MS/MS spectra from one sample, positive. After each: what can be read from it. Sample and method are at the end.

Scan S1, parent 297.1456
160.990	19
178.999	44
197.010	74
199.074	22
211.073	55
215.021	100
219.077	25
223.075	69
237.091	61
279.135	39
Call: Ion formula probably C19H21O3+. A better scan would help confirm this. Some main peaks are unassigned, so the spectrum may be mixed. Retention time: 3.8 min.

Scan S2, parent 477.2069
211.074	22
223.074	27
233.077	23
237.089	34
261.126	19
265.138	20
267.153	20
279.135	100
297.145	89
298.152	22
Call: Ion formula probably C25H33O9+. A better scan would help confirm this. Some main peaks are unassigned, so the spectrum may be mixed. Retention time: 3.8 min.

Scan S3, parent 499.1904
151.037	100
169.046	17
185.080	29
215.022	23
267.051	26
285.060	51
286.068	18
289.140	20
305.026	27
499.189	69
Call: C25H32NaO9+; most likely C25H32O9 as [M+Na]+. No structure assigned. This ion alone may not settle the call. (p = 0.77). Retention time: 3.8 min.
Peak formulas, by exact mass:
151.037 C6H8NaO3+
169.046 C6H10NaO4+
289.140 C15H22NaO4+
305.026 C12H10NaO8+

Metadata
Organism or sample type: Homo sapiens
Acquired on: maXis
Preparation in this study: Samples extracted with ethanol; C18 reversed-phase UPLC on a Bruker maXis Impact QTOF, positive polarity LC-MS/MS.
Clinical group: healthy late preterm infant
Material: skin swab
Method: C18 RP-UPLC maXis Impact positive mode
Keywords: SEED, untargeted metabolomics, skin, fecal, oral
